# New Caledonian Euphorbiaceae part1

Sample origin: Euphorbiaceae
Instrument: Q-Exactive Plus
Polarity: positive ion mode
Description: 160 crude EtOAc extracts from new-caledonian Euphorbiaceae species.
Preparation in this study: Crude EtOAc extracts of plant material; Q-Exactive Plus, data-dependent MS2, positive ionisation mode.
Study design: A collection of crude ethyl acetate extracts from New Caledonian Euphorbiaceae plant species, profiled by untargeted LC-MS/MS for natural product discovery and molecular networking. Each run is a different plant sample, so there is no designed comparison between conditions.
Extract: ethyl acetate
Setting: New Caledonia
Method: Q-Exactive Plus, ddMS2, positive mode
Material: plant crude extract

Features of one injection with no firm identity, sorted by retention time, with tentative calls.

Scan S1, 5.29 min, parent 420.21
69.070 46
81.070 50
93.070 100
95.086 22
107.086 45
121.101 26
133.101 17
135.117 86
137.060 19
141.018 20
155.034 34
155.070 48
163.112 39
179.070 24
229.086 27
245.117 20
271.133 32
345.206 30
Low-mass fragments fit 135.117 C10H15+, 133.101 C10H13+, 107.086 C8H11+, 95.086 C7H11+, 93.070 C7H9+, 81.070 C6H9+, 69.070 C5H9+.

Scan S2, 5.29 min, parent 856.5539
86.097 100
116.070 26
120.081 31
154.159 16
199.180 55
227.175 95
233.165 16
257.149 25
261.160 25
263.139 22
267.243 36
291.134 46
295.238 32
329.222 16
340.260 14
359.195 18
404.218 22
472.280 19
Low-mass fragments fit 154.159 C10H20N+, 120.081 C8H10N+, 116.070 C5H10NO2+, 86.097 C5H12N+.

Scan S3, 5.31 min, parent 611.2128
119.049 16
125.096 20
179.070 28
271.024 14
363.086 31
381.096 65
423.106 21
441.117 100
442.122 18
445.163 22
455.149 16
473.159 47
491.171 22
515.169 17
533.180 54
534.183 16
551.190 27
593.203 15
Low-mass fragments fit 125.096 C8H13O+.

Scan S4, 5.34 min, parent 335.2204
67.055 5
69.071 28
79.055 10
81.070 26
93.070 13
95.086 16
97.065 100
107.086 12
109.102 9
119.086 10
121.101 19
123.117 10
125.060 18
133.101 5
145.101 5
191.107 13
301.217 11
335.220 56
Low-mass fragments fit 125.060 C7H9O2+, 123.117 C9H15+, 119.086 C9H11+, 109.102 C8H13+, 107.086 C8H11+, 97.065 C6H9O+, 95.086 C7H11+, 93.070 C7H9+, 81.070 C6H9+, 79.055 C6H7+, 69.071 C5H9+, 67.055 C5H7+.

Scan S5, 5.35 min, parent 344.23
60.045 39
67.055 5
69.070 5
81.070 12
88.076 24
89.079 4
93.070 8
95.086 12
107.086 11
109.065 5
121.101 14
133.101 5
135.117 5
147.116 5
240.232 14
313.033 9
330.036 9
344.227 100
Low-mass fragments fit 135.117 C10H15+, 133.101 C10H13+, 109.065 C7H9O+, 107.086 C8H11+, 95.086 C7H11+, 93.070 C7H9+, 88.076 C4H10NO+, 81.070 C6H9+, 69.070 C5H9+, 67.055 C5H7+, 60.045 C2H6NO+.

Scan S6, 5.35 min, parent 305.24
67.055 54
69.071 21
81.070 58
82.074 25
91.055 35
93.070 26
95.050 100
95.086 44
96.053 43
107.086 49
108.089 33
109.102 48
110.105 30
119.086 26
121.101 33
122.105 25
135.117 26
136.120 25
Low-mass fragments fit 95.086 C7H11+, 95.050 C6H7O+, 93.070 C7H9+, 91.055 C7H7+, 81.070 C6H9+, 69.071 C5H9+, 67.055 C5H7+.

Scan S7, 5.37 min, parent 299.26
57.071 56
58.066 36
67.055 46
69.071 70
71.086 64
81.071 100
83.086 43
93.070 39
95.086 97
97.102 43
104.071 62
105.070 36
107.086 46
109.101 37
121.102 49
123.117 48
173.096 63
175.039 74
Low-mass fragments fit 123.117 C9H15+, 109.101 C8H13+, 97.102 C7H13+, 95.086 C7H11+, 93.070 C7H9+, 83.086 C6H11+, 81.071 C6H9+, 71.086 C5H11+, 69.071 C5H9+, 67.055 C5H7+, 58.066 C3H8N+, 57.071 C4H9+.

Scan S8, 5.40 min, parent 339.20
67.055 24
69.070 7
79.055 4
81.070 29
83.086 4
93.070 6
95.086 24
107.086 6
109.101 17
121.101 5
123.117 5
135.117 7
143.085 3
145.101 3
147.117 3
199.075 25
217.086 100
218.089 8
Low-mass fragments fit 135.117 C10H15+, 109.101 C8H13+, 107.086 C8H11+, 95.086 C7H11+, 93.070 C7H9+, 81.070 C6H9+, 69.070 C5H9+, 67.055 C5H7+.

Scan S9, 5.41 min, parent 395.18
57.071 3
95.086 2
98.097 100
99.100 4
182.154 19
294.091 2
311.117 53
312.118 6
Low-mass fragments fit 98.097 C6H12N+.

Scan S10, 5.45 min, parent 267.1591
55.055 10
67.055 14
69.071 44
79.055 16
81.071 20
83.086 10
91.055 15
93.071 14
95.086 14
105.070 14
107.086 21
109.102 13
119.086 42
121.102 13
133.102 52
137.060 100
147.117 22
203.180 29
Low-mass fragments fit 147.117 C11H15+, 137.060 C8H9O2+, 133.102 C10H13+, 119.086 C9H11+, 109.102 C8H13+, 107.086 C8H11+, 105.070 C8H9+, 95.086 C7H11+, 91.055 C7H7+, 83.086 C6H11+, 81.071 C6H9+, 79.055 C6H7+.

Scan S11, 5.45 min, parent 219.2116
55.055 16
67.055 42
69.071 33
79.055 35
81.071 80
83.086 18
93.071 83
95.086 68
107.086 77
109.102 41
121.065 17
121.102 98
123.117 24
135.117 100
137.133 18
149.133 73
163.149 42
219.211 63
Low-mass fragments fit 163.149 C12H19+, 149.133 C11H17+, 137.133 C10H17+, 135.117 C10H15+, 123.117 C9H15+, 109.102 C8H13+, 107.086 C8H11+, 95.086 C7H11+, 93.071 C7H9+, 83.086 C6H11+, 81.071 C6H9+, 79.055 C6H7+.

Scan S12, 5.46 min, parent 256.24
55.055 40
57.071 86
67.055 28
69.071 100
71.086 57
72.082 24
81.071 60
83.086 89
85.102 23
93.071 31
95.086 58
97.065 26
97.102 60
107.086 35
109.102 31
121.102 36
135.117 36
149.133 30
Low-mass fragments fit 109.102 C8H13+, 97.102 C7H13+, 97.065 C6H9O+, 95.086 C7H11+, 85.102 C6H13+, 83.086 C6H11+, 81.071 C6H9+.

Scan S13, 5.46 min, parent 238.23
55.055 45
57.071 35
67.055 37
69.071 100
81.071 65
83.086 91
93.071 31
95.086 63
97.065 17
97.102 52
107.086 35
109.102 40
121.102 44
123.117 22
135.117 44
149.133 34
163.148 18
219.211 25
Low-mass fragments fit 163.148 C12H19+, 149.133 C11H17+, 135.117 C10H15+, 123.117 C9H15+, 109.102 C8H13+, 107.086 C8H11+, 97.102 C7H13+, 95.086 C7H11+, 93.071 C7H9+, 83.086 C6H11+, 81.071 C6H9+.

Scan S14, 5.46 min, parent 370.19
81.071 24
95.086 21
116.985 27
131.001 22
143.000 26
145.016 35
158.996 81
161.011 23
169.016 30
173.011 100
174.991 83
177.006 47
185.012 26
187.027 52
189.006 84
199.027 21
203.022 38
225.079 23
Low-mass fragments fit 95.086 C7H11+, 81.071 C6H9+.

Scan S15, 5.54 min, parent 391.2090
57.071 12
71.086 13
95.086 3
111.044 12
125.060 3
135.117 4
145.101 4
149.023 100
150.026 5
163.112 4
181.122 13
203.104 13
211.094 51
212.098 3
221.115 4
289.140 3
Low-mass fragments fit 111.044 C6H7O2+, 71.086 C5H11+, 57.071 C4H9+. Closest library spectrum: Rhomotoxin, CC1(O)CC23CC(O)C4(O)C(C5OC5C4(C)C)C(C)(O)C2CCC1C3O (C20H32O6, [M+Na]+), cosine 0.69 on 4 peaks; too weak to name it.

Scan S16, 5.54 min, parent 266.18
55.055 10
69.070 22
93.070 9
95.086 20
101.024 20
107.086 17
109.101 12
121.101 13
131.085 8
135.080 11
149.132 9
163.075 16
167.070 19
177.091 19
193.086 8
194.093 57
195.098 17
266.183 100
Low-mass fragments fit 55.055 C4H7+.

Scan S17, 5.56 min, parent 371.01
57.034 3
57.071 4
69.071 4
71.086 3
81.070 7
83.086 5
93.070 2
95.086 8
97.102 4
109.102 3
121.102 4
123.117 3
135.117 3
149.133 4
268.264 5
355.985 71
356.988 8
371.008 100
Low-mass fragments fit 149.133 C11H17+, 97.102 C7H13+, 95.086 C7H11+, 83.086 C6H11+, 81.070 C6H9+, 69.071 C5H9+, 57.071 C4H9+.

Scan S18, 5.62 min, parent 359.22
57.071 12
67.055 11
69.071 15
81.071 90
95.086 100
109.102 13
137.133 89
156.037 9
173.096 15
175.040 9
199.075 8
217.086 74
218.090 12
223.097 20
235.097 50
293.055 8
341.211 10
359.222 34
Low-mass fragments fit 137.133 C10H17+, 109.102 C8H13+, 95.086 C7H11+, 81.071 C6H9+, 69.071 C5H9+, 67.055 C5H7+.

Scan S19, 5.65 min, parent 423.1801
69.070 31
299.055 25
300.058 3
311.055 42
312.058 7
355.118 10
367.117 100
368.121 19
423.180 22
Low-mass fragments fit 69.070 C5H9+.

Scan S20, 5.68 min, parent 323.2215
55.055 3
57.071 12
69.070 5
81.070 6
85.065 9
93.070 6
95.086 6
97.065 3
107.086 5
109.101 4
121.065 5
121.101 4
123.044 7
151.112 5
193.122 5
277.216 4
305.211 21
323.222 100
Low-mass fragments fit 123.044 C7H7O2+, 121.065 C8H9O+, 109.101 C8H13+, 107.086 C8H11+, 97.065 C6H9O+, 95.086 C7H11+, 93.070 C7H9+, 85.065 C5H9O+, 81.070 C6H9+, 69.070 C5H9+, 57.071 C4H9+, 55.055 C4H7+.

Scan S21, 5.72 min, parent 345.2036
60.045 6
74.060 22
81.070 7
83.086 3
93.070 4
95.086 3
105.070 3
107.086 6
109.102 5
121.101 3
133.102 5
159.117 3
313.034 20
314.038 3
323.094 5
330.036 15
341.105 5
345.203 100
Low-mass fragments fit 159.117 C12H15+, 133.102 C10H13+, 109.102 C8H13+, 107.086 C8H11+, 105.070 C8H9+, 95.086 C7H11+, 93.070 C7H9+, 83.086 C6H11+, 81.070 C6H9+, 74.060 C3H8NO+, 60.045 C2H6NO+.

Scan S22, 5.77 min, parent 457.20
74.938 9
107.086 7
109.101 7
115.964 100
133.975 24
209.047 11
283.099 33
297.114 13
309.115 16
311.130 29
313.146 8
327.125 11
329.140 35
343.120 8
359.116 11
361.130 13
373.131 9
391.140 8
Low-mass fragments fit 109.101 C8H13+, 107.086 C8H11+.

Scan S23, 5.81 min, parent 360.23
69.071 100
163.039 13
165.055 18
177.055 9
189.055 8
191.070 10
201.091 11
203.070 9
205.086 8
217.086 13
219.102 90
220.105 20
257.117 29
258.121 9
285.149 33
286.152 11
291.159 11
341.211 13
Likely calcium adduct ion: CaC16H36N2O4+. Estimated probability 0.52.

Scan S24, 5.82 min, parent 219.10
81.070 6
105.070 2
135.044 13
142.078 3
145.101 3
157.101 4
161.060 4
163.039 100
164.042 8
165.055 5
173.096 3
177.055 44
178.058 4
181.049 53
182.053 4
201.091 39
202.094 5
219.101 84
Low-mass fragments fit 81.070 C6H9+.

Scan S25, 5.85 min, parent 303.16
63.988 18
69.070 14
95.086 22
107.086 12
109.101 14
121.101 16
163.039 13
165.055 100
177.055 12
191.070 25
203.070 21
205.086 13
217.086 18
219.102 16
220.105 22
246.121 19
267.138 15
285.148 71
Likely calcium adduct ion: CaC15H28O2Na+. Estimated probability 0.55.
